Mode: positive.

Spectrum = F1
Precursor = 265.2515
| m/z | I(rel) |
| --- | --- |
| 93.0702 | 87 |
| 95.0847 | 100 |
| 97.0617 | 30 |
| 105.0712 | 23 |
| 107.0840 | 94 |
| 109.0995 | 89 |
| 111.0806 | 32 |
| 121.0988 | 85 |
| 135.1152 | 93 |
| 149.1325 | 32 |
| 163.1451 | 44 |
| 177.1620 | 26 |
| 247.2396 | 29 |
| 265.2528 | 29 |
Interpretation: Best ion formula, uncertain: C18H33O+. Another ion of the same compound would help confirm this. It comes off at 534 s.

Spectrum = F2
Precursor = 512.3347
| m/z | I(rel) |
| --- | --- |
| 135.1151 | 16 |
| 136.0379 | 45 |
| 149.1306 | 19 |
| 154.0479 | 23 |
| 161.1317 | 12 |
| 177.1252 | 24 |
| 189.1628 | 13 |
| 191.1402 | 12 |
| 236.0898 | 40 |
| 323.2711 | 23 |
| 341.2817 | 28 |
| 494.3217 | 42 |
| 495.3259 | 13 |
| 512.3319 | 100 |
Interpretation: Best ion formula, uncertain: C31H46NO5+. A better scan would help confirm this. It comes off at 511 s.

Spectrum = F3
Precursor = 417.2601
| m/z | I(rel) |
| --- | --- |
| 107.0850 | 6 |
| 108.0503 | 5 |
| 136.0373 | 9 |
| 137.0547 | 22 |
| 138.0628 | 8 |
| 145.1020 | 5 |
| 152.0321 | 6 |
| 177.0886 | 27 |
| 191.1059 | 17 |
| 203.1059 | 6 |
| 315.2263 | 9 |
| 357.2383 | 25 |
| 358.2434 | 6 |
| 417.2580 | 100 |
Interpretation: Best ion formula, uncertain: C23H38NaO5+. It comes off at 496 s.

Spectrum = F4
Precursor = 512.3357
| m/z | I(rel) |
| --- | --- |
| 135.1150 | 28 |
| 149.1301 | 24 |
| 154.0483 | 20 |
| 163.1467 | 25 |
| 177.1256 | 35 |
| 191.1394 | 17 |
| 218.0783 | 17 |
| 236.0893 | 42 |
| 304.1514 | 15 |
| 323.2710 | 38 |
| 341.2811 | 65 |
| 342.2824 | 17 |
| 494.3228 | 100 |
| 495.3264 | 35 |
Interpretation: C31H46NO5+; most likely C31H45NO5 as [M+H]+. No structure assigned. A better scan would help confirm this. It comes off at 542 s.
Possible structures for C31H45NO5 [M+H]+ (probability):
  CC(CCC(=O)Nc1ccc(O)c(C(=O)O)c1)C1CCC2C3CCC4CC(O)CCC4(C)C3CCC12C (in silico) (14%)
  CC(CCC(=O)Nc1ccc(O)c(C(=O)O)c1)C1CCC2C3C(O)CC4CCCCC4(C)C3CCC12C (5%)
  something else (81%)
Fragment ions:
  154.0483 = C7H8NO3+
  163.1467 = C12H19+
  177.1256 = C12H17O+
  323.2710 = C24H35+
  341.2811 = C24H37O+
  494.3228 = C31H44NO4+ (H2O lost)

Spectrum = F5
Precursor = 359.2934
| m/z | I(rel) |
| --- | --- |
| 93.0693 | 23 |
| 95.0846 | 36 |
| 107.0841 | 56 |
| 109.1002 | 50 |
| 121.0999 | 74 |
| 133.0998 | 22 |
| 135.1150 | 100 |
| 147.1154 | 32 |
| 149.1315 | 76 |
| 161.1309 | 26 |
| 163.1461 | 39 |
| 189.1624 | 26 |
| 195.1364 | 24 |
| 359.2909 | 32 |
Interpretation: Tentatively Lithocholic acid, CC(CCC(=O)O)C1CCC2C3CCC4CC(O)CCC4(C)C3CCC12C (C24H40O3, [M+H-H2O]+). Likely class: Steroids and steroid derivatives. It comes off at 530 s.
Possible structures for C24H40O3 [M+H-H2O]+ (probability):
  Lithocholic acid, CC(CCC(=O)O)C1CCC2C3CCC4CC(O)CCC4(C)C3CCC12C (60%)
  CC(CCC(=O)O)C1CCC2C3CCC4CCCC(O)C4(C)C3CCC12C (4%)
  7alpha-Hydroxy-5beta-cholan-24-oic Acid, CC(CCC(=O)O)C1CCC2C3C(O)CC4CCCCC4(C)C3CCC12C (3%)
  something else (33%)
Fragment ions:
  93.0693 = C7H9+
  95.0846 = C7H11+
  107.0841 = C8H11+
  109.1002 = C8H13+
  121.0999 = C9H13+
  133.0998 = C10H13+
  147.1154 = C11H15+
  149.1315 = C11H17+
  161.1309 = C12H17+
  189.1624 = C14H21+
  195.1364 = C12H19O2+
  359.2909 = precursor

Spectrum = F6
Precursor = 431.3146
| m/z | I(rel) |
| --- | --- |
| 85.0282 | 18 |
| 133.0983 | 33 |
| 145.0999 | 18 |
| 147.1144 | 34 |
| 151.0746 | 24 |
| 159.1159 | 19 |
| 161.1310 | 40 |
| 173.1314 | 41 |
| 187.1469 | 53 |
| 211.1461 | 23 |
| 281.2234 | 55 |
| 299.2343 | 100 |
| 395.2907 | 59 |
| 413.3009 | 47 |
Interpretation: Likely Hecogenin, CC1CCC2(OC1)OC1CC3C4CCC5CC(O)CCC5(C)C4CC(=O)C3(C)C1C2C or a close isomer (C27H42O4, [M+H]+). Likely class: Prenol lipids. It comes off at 526 s.
Possible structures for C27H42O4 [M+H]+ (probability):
  Hecogenin, CC1CCC2(OC1)OC1CC3C4CCC5CC(O)CCC5(C)C4CC(=O)C3(C)C1C2C (32%)
  CC1CCC2(OC1)OC1C(O)C3C4CCC5CCCCC5(C)C4CC(=O)C3(C)C1C2C (6%)
  CC1CCC2(OC1)OC1CC3C4CCC5CCCC(O)C5(C)C4CC(=O)C3(C)C1C2C (4%)
  CC1=C(CCC(C)CO)OC2CC3C4CCC5CC(O)CCC5(C)C4CC(=O)C3(C)C12 (4%)
  something else (54%)
Fragment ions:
  85.0282 = C4H5O2+
  145.0999 = C11H13+
  151.0746 = C9H11O2+
  159.1159 = C12H15+
  161.1310 = C12H17+
  173.1314 = C13H17+
  187.1469 = C14H19+
  299.2343 = C21H31O+

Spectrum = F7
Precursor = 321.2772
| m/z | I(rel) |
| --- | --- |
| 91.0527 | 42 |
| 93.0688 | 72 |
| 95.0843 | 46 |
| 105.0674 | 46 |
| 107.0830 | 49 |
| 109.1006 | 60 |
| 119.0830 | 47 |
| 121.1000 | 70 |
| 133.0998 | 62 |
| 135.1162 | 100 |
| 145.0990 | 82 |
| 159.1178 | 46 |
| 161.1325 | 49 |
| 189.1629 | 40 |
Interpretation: Best ion formula, uncertain: C21H37O2+. Another ion of the same compound would help confirm this. It comes off at 525 s.

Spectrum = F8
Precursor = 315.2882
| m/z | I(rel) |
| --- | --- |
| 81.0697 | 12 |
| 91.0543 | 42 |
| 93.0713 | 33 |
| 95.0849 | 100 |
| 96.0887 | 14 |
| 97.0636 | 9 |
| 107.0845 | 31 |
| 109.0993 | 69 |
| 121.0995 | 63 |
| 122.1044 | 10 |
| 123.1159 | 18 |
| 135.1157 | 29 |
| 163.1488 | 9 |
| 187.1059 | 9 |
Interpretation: Fragments with one fitting formula: 107.0845 C8H11+, 95.0849 C7H11+, 91.0543 C7H7+, 81.0697 C6H9+. Often a marker: 91.0543 (benzyl or tropylium); isomers are possible. It comes off at 538 s.

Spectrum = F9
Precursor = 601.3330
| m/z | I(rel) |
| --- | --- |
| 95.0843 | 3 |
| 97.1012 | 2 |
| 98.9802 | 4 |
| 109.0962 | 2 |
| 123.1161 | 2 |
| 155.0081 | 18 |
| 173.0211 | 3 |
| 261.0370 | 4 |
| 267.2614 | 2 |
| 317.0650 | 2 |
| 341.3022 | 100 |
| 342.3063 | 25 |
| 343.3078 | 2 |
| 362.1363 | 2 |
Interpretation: Probably LPI 18:0, C27H53O12P, as [M+H]+. A better scan would help confirm this. It comes off at 495 s.
Fragment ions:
  341.3022 = C21H41O3+

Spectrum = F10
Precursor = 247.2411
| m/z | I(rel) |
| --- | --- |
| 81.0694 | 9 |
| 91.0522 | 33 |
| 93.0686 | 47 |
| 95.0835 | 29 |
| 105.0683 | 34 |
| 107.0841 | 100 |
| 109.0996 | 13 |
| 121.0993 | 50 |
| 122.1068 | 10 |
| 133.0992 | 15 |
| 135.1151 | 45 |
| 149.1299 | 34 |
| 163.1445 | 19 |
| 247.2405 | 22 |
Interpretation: Composition C18H31+; not identified further. Another ion of the same compound would help confirm this. Some main peaks are unassigned, so the spectrum may be mixed. It comes off at 536 s.

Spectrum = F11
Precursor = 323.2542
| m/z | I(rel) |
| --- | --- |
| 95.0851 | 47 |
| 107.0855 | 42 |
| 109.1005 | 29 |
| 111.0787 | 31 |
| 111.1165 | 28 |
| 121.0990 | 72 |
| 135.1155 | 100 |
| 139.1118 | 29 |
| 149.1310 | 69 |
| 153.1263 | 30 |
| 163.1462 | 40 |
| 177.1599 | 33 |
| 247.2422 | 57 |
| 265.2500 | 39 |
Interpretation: Best ion formula, uncertain: C18H36NaO3+. It comes off at 535 s.
Possible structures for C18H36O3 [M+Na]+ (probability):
  18-hydroxyoctadecanoic acid, O=C(O)CCCCCCCCCCCCCCCCCO (24%)
  10(S)-Hydroxyoctadecanoic acid, CCCCCCCCC(O)CCCCCCCCC(=O)O (11%)
  9-hydroxy-octadecanoate, CCCCCCCCCC(O)CCCCCCCC(=O)O (4%)
  11-Hydroxystearic acid, CCCCCCCC(O)CCCCCCCCCC(=O)O (4%)
  something else (57%)
Fragment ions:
  95.0851 = C7H11+
  107.0855 = C8H11+
  109.1005 = C8H13+
  111.1165 = C8H15+
  135.1155 = C10H15+
  139.1118 = C9H15O+
  149.1310 = C11H17+
  153.1263 = C10H17O+
  265.2500 = C16H34NaO+ (C2H2O2 lost)

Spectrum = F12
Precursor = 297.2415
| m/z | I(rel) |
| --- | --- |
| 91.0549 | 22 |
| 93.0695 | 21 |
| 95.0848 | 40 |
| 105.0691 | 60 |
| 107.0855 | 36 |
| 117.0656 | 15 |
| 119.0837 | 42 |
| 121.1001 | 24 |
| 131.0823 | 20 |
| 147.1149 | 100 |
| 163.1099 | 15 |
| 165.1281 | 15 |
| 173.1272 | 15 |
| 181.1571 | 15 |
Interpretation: Best ion formula, uncertain: C18H33O3+. A better scan would help confirm this. It comes off at 521 s.

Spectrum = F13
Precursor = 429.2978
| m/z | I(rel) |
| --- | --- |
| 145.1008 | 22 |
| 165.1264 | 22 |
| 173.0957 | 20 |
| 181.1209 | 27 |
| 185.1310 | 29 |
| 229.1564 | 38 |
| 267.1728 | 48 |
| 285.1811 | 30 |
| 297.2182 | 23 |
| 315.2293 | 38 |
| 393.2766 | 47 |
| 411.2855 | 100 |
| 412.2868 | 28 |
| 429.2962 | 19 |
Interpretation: C27H41O4+; most likely C27H40O4 as [M+H]+. No structure assigned. It comes off at 488 s.
Fragment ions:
  145.1008 = C11H13+
  165.1264 = C11H17O+
  173.0957 = C12H13O+
  181.1209 = C11H17O2+
  185.1310 = C14H17+
  267.1728 = C19H23O+
  315.2293 = C21H31O2+
  393.2766 = C27H37O2+ (2 H2O lost)
  429.2962 = precursor

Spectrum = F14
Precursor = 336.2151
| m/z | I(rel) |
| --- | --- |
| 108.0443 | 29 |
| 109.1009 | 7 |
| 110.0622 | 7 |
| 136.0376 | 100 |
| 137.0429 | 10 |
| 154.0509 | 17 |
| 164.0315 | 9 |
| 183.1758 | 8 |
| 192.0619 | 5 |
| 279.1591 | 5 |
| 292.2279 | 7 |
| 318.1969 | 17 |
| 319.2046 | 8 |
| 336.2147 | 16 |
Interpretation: Best ion formula, uncertain: C19H30NO4+. A better scan would help confirm this. Some main peaks are unassigned, so the spectrum may be mixed. It comes off at 504 s.

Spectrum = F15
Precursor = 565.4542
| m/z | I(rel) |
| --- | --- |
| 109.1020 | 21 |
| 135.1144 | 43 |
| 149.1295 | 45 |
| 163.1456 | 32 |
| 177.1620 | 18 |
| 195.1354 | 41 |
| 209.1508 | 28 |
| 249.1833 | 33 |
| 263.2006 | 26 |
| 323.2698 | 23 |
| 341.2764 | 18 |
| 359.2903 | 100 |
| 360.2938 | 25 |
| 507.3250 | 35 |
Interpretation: Unassigned. It comes off at 533 s.

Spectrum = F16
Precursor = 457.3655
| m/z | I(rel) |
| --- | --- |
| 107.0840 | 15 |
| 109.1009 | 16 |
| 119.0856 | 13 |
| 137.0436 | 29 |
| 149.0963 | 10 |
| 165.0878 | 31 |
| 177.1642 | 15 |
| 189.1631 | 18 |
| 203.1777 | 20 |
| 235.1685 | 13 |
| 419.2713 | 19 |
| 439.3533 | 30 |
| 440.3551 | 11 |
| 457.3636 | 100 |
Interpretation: Composition C30H49O3+; not identified further. It comes off at 517 s.

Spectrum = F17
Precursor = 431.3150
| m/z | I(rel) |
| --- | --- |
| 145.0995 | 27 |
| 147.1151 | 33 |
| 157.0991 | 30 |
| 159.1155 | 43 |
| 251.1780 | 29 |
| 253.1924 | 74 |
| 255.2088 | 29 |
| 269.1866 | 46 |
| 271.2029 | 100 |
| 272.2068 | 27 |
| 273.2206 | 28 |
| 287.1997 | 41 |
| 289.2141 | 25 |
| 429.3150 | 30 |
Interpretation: Composition C27H43O4+; not identified further. Some main peaks are unassigned, so the spectrum may be mixed. It comes off at 505 s.

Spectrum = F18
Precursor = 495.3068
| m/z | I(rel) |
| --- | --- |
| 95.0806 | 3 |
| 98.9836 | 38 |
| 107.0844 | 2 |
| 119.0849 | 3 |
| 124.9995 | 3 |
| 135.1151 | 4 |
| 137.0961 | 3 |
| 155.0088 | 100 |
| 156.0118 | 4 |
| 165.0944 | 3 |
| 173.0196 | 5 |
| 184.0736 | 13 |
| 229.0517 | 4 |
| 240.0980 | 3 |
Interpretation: C24H48O8P+; most likely C24H47O8P as [M+H]+. No structure assigned. A better scan would help confirm this. It comes off at 516 s.
Fragment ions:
  98.9836 = H4O4P+
  155.0088 = C3H8O5P+
  173.0196 = C3H10O6P+

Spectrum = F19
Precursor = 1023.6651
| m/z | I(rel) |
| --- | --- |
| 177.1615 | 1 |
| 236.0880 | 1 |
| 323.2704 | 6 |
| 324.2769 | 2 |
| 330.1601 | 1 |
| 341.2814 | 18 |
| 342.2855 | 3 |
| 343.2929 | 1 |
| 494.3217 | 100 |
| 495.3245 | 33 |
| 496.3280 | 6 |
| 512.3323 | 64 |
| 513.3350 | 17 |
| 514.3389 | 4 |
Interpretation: Best ion formula, uncertain: C62H91N2O10+. Likely class: Steroids and steroid derivatives. It comes off at 543 s.
Fragment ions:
  323.2704 = C24H35+
  341.2814 = C24H37O+
  494.3217 = C28H46O7+•
  512.3323 = C28H48O8+•

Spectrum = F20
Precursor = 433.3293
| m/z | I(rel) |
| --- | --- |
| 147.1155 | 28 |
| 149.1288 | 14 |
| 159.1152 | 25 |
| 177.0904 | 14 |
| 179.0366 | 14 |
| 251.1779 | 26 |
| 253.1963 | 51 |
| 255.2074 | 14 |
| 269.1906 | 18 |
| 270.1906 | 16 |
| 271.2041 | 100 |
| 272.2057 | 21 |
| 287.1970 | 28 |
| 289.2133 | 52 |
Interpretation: Composition C27H45O4+; not identified further. Some main peaks are unassigned, so the spectrum may be mixed. It comes off at 504 s.

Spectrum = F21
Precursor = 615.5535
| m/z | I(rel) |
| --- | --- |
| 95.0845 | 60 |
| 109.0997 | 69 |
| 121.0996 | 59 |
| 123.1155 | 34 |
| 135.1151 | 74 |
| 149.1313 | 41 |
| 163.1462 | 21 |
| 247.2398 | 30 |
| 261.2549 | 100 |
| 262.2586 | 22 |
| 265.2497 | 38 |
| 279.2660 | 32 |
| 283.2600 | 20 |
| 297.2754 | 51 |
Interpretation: Fragments with one fitting formula: 149.1313 C11H17+, 95.0845 C7H11+. It comes off at 537 s.

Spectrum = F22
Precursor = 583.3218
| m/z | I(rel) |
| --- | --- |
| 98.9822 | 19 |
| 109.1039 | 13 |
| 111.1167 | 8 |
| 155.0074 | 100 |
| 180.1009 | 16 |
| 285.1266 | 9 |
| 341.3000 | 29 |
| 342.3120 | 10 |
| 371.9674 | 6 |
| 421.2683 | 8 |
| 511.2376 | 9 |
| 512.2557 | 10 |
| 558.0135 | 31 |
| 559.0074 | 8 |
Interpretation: Best ion formula, uncertain: C27H52O11P+. A better scan would help confirm this. Some main peaks are unassigned, so the spectrum may be mixed. It comes off at 496 s.

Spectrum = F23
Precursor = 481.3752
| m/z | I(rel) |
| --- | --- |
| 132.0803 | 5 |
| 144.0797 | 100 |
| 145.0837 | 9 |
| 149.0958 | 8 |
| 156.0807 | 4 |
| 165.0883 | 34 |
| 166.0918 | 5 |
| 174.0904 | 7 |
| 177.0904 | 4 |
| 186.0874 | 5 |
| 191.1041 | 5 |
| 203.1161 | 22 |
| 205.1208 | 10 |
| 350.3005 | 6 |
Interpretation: C31H49N2O2+; most likely C31H48N2O2 as [M+H]+. No structure assigned. It comes off at 495 s.
Fragment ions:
  132.0803 = C9H10N+
  144.0797 = C10H10N+
  149.0958 = C10H13O+
  156.0807 = C11H10N+
  174.0904 = C11H12NO+
  177.0904 = C11H13O2+
  203.1161 = C12H15N2O+
  205.1208 = C13H17O2+

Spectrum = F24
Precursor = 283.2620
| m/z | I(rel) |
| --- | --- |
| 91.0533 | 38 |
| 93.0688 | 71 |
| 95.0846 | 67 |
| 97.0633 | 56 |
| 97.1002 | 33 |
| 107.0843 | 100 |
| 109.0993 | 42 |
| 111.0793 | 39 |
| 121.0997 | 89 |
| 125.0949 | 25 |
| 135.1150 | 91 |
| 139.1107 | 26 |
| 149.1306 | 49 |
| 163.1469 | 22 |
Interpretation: Best ion formula, uncertain: C18H35O2+. Another ion of the same compound would help confirm this. It comes off at 533 s.
Fragment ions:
  91.0533 = C7H7+
  93.0688 = C7H9+
  95.0846 = C7H11+
  97.1002 = C7H13+
  107.0843 = C8H11+
  111.0793 = C7H11O+
  121.0997 = C9H13+
  125.0949 = C8H13O+
  139.1107 = C9H15O+

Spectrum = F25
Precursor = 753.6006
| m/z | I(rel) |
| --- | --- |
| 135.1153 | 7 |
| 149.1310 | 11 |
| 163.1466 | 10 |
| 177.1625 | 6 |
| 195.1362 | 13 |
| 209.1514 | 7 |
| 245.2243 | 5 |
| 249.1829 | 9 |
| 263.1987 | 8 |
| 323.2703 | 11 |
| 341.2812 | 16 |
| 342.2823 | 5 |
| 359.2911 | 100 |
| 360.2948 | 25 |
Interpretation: Composition C48H81O6+; not identified further. It comes off at 531 s.

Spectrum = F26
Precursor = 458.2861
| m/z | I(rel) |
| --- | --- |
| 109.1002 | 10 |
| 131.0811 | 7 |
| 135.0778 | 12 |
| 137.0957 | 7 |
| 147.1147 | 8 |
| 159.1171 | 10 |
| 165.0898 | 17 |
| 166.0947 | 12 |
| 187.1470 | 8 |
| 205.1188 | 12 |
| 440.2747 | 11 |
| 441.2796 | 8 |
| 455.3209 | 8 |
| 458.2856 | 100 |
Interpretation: Best ion formula, uncertain: C25H41NNaO5+. It comes off at 542 s.
Fragment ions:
  109.1002 = C8H13+
  135.0778 = C7H12NaO+
  137.0957 = C9H13O+
  159.1171 = C12H15+
  165.0898 = C10H13O2+
  187.1470 = C14H19+
  205.1188 = C11H18NaO2+
  440.2747 = C25H39NNaO4+ (H2O lost)
  458.2856 = precursor

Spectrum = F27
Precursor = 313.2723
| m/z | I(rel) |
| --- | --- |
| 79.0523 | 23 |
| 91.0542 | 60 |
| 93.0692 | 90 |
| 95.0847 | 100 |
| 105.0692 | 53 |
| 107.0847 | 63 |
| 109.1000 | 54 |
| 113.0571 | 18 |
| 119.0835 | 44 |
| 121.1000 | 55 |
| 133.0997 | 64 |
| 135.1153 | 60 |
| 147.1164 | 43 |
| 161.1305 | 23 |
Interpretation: C19H37O3+; most likely C19H36O3 as [M+H]+. No structure assigned. It comes off at 489 s.
Fragment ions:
  91.0542 = C7H7+
  93.0692 = C7H9+
  95.0847 = C7H11+
  105.0692 = C8H9+
  107.0847 = C8H11+
  109.1000 = C8H13+
  121.1000 = C9H13+
  133.0997 = C10H13+
  135.1153 = C10H15+
  147.1164 = C11H15+

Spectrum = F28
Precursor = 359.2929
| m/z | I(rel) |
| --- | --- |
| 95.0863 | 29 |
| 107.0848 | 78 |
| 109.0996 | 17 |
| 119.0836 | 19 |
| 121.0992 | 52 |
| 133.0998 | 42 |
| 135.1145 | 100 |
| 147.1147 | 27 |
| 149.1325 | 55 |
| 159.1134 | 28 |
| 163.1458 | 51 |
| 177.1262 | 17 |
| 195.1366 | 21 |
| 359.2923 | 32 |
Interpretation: Composition C24H39O2+; not identified further. A better scan would help confirm this. It comes off at 503 s.

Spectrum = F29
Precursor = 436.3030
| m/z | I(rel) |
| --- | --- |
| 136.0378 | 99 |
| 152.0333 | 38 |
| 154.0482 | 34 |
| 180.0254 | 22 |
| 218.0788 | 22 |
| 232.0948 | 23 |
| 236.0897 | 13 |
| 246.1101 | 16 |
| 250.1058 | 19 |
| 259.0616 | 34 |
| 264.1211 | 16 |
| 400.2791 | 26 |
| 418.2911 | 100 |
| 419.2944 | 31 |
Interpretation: Best ion formula, uncertain: C25H42NO5+. Another ion of the same compound would help confirm this. It comes off at 540 s.

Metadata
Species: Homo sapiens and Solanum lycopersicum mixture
MS platform: maXis
Preparation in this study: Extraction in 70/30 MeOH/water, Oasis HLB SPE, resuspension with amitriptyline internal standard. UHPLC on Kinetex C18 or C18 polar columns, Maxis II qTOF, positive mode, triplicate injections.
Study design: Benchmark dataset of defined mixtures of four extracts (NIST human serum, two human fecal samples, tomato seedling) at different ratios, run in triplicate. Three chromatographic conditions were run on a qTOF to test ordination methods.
Serum percent: 0
Material: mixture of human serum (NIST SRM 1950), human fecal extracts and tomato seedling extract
Extract: 70/30 methanol/water, SPE Oasis HLB
Study: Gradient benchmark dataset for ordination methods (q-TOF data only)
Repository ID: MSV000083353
